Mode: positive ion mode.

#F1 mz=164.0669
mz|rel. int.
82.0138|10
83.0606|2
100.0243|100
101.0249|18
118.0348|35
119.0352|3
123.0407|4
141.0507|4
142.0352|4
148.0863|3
Reads as magnesium adduct ion (MgC6H10N3O+). Estimated probability 0.56. Elutes at 346 s.

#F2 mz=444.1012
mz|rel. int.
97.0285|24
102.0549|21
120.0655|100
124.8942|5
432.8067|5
Fragments with one fitting formula: 120.0655 C4H10NO3+, 102.0549 C4H8NO2+, 97.0285 C5H5O2+. Formula candidates: C24H18N3O4S+ (81% of fragment height); C13H23N3O12P+ (81% of fragment height). Elutes at 300 s.

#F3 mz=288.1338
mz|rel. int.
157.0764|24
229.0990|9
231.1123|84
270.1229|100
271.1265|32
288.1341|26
Losses from the precursor: H2O to 270.1229. Fragments with one fitting formula: 157.0764 C10H9N2+. Elutes at 255 s.

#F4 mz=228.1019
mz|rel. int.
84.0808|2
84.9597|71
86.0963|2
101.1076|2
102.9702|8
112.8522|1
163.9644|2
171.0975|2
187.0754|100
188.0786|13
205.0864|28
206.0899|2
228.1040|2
Ion formula probably C14H14NO2+. Some main peaks are unassigned, so the spectrum may be mixed. Elutes at 381 s.

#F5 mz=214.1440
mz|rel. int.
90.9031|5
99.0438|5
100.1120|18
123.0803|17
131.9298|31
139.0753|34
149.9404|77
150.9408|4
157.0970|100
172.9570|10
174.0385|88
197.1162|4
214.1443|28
Ion formula probably C11H20NO3+. This spectrum alone may not be enough to confirm it. Some main peaks are unassigned, so the spectrum may be mixed. Elutes at 183 s.

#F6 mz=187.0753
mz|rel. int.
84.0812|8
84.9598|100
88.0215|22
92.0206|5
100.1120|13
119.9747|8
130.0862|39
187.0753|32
Ion formula probably C12H11O2+. Possibly formed in the source. Some main peaks are unassigned, so the spectrum may be mixed. Elutes at 381 s.

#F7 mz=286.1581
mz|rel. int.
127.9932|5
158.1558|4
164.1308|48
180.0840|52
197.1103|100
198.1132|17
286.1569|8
Formula candidates: C13H24N3O2S+ (81% of fragment height). Elutes at 344 s.

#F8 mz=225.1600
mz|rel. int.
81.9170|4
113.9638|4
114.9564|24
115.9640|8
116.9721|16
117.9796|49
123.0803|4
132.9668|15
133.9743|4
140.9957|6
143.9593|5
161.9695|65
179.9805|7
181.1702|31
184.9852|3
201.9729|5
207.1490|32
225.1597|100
Losses from the precursor: H2O to 207.1490, CO2 to 181.1702. Fragments with one fitting formula: 123.0803 C8H11O+. Elutes at 236 s.

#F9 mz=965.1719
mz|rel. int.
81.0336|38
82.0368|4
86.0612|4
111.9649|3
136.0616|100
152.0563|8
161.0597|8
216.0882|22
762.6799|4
Fragments with one fitting formula: 136.0616 C5H6N5+, 81.0336 C5H5O+. Often a marker: 136.0616 (protonated adenine); isomers are possible. Elutes at 382 s.

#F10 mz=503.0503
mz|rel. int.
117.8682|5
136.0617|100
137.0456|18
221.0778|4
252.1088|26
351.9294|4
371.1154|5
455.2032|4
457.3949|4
Fragments with one fitting formula: 137.0456 C5H5N4O+, 136.0617 C5H6N5+. Often a marker: 136.0617 (protonated adenine); isomers are possible. Elutes at 122 s.

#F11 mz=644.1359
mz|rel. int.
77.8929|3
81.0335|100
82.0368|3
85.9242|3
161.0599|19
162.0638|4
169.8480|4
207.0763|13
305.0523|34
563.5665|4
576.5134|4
Ion formula probably C20H32N5O15P2+. Estimated probability 0.61. Elutes at 330 s.
Chance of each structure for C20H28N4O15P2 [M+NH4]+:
0.17 Cc1cn(C2CC(O)C(COP(=O)(O)OC3CC(n4cc(C)c(=O)[nH]c4=O)OC3COP(=O)(O)O)O2)c(=O)[nH]c1=O
0.03 Cc1cn(C2CC(OP(=O)(O)O)C(COP(=O)(O)OC3CC(n4cc(C)c(=O)[nH]c4=O)OC3CO)O2)c(=O)[nH]c1=O
0.80 other
Peaks:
81.0335 C5H5O+

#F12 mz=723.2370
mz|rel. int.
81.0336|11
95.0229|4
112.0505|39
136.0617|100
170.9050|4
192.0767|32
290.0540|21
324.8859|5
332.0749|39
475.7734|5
Fragments with one fitting formula: 136.0617 C5H6N5+, 112.0505 C4H6N3O+, 81.0336 C5H5O+. Often a marker: 136.0617 (protonated adenine); isomers are possible. Elutes at 381 s.

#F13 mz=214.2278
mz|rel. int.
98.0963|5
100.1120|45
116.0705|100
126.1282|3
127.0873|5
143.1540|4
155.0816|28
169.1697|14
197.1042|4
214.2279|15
Composition C12H28N3+; not identified further. This ion alone may not settle the call. Some main peaks are unassigned, so the spectrum may be mixed. Elutes at 304 s.

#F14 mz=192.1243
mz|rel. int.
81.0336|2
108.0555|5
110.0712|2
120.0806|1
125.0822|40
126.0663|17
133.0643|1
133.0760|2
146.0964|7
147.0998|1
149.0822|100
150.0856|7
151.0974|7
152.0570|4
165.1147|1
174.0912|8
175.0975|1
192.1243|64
C9H14N5+; most likely C9H13N5 as [M+H]+. No structure assigned. Estimated probability 0.79. Elutes at 34 s.
Peaks:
108.0555 C5H6N3+ (C4H8N2 lost)
125.0822 C5H9N4+ (C4H5N lost)
149.0822 C7H9N4+ (C2H5N lost)
151.0974 C7H11N4+ (C2H3N lost)
192.1243 C9H14N5+ precursor

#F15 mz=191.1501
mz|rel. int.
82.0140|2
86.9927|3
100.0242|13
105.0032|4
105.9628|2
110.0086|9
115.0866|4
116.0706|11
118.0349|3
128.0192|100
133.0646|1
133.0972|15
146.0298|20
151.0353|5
Fragments with one fitting formula: 133.0972 C5H13N2O2+, 116.0706 C5H10NO2+. Elutes at 380 s.

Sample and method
Organism or sample type: Homo sapiens
Instrument: Q Exactive
Study design: Sputum methanol extracts from cystic fibrosis patients treated with tobramycin were analysed by HILIC LC-MS/MS to detect tobramycin and its metabolites. Some patients had Aspergillus reads in oxygen experiments and others did not. Each patient has five replicate injections.
Clinical group: cystic fibrosis
Material: sputum
Treatment: tobramycin
Extract: methanol, then water/methanol 4:1
Method: HILIC positive DDA Q Exactive
Title: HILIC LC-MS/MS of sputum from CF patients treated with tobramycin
Keywords: Cystic fibrosis, HILIC, Sputum
MassIVE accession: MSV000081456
